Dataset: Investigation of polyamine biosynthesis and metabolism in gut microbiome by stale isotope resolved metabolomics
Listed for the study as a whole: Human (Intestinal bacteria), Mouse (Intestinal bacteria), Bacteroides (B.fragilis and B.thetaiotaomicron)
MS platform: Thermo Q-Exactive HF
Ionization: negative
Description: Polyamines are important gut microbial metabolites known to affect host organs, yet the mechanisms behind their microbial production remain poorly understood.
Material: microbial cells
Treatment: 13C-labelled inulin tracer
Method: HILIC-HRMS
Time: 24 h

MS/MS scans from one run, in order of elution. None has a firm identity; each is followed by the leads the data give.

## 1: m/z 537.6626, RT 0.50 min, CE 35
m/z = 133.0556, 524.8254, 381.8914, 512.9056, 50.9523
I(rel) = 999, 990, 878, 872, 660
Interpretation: Likely inorganic or metal-containing ion. (p = 0.65)

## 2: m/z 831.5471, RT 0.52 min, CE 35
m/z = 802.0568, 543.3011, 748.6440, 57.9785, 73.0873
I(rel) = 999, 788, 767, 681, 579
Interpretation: Best ion formula, uncertain: C44H79O14-. Some main peaks are unassigned, so the spectrum may be mixed.

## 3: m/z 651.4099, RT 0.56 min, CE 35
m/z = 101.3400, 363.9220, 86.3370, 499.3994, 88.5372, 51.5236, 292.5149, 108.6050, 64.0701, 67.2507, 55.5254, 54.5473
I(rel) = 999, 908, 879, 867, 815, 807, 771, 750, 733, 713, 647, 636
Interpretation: Best ion formula, uncertain: C36H59O10-. Some main peaks are unassigned, so the spectrum may be mixed.

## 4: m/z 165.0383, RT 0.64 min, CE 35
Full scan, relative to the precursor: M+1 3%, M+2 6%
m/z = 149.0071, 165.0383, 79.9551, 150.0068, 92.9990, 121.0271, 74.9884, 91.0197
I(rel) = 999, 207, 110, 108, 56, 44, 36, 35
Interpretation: Formula candidates: C9H9OS- (score 0.44, explains 48%). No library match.

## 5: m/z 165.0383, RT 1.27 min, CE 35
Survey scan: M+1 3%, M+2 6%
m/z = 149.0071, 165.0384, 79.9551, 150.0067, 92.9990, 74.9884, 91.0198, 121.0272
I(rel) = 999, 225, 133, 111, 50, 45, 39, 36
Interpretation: Formula candidates: C9H9OS- (score 0.30, explains 46%). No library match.

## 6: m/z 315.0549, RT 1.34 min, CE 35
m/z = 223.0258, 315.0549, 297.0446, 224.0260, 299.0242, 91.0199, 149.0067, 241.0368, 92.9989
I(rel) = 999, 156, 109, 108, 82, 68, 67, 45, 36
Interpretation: Losses from the precursor: H2O to 297.0446. Formula candidates: C14H11N4O3S- (score 0.27, explains 80%). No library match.

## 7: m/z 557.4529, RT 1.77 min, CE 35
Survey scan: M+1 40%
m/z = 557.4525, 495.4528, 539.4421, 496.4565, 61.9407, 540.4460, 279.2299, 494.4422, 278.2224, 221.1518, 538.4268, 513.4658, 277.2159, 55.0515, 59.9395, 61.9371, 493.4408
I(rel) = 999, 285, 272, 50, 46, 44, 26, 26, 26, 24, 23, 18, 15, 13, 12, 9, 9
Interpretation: Formula candidates: C31H61N2O6- (score 0.96, explains 53%). Assuming C31H61N2O6-: fragments: 539.4421 C31H59N2O5-, 513.4658 C30H61N2O4-, 495.4528 C30H59N2O3-, 279.2299 C13H31N2O4-, 221.1518 C9H21N2O4-. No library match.

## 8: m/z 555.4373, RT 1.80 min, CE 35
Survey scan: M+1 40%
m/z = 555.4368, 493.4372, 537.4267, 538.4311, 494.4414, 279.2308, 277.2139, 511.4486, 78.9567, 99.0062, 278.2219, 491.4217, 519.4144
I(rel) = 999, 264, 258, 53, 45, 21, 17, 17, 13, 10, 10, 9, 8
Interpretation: Formula candidates: C31H59N2O6- (score 0.96, explains 58%). The first would be C31H60N2O6 as [M-H]-. Assuming C31H59N2O6-: fragment formulas: 537.4267 C31H57N2O5-, 511.4486 C30H59N2O4-, 493.4372 C30H57N2O3-, 279.2308 C13H31N2O4-, 277.2139 C13H29N2O4-. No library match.

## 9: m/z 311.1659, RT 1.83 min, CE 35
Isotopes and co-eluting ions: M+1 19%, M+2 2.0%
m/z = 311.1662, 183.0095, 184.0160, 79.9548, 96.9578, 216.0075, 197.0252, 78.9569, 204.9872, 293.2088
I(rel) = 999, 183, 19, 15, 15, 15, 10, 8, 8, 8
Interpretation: Formula candidates: C20H23O3- (score 0.48, explains 38%). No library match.

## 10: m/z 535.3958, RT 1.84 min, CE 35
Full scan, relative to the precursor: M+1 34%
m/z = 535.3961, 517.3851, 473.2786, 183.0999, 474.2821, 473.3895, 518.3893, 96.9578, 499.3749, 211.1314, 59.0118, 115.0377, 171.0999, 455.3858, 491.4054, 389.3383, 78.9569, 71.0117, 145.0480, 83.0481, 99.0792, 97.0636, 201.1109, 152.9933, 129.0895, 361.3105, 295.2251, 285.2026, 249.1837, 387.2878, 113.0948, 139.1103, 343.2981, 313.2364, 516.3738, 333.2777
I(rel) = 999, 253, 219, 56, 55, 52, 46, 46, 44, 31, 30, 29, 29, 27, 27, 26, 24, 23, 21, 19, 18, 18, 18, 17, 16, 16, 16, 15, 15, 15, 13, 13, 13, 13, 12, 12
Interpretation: Losses from the precursor: 2 H2O to 499.3749, C6H10O4 to 389.3383. Formula: undetermined. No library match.

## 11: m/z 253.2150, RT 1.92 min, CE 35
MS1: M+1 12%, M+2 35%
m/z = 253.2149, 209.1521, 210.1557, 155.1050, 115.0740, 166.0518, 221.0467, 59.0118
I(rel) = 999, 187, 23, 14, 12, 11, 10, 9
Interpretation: Formula: undetermined. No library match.

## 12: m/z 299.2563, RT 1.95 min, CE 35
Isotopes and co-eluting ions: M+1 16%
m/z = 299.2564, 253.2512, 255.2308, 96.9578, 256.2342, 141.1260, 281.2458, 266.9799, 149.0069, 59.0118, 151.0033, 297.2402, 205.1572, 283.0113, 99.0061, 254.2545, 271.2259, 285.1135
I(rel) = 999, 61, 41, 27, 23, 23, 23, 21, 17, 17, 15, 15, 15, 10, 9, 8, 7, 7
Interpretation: Losses from the precursor: H2O to 281.2458, C2H4 to 271.2259, CH2O2 to 253.2512. Formula: undetermined. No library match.

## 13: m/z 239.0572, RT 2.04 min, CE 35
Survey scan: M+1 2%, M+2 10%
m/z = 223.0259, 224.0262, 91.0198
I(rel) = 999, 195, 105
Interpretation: Formula candidates: C9H11ClF3N2- (score 0.83, explains 69%); C12H7N4O2- (score 0.16, explains 66%). The first would be C9H12ClF3N2 as [M-H]-. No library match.

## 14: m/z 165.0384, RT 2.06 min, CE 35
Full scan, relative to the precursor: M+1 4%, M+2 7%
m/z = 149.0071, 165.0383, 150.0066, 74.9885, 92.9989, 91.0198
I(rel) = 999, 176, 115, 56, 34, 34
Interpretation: Formula candidates: C9H9OS- (score 0.68, explains 58%). The first would be C9H10OS as [M-H]-. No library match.

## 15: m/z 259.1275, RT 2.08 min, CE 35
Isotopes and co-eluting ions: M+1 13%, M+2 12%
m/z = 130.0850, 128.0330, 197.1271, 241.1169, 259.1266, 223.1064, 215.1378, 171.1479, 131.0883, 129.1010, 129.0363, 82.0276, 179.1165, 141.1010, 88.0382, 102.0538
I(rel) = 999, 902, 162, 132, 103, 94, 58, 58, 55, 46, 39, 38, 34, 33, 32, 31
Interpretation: Losses from the precursor: H2O to 241.1169, C5H7NO3 to 130.0850. Formula: undetermined. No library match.

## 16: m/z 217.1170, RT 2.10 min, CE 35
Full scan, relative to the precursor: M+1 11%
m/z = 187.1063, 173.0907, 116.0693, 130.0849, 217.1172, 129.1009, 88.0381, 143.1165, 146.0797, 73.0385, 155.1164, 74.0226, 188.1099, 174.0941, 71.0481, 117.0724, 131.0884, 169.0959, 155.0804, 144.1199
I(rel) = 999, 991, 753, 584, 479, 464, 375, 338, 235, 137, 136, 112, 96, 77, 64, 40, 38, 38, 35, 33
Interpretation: Losses from the precursor: CH2O to 187.1063, C2H2O3 to 143.1165. Formula: undetermined. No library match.
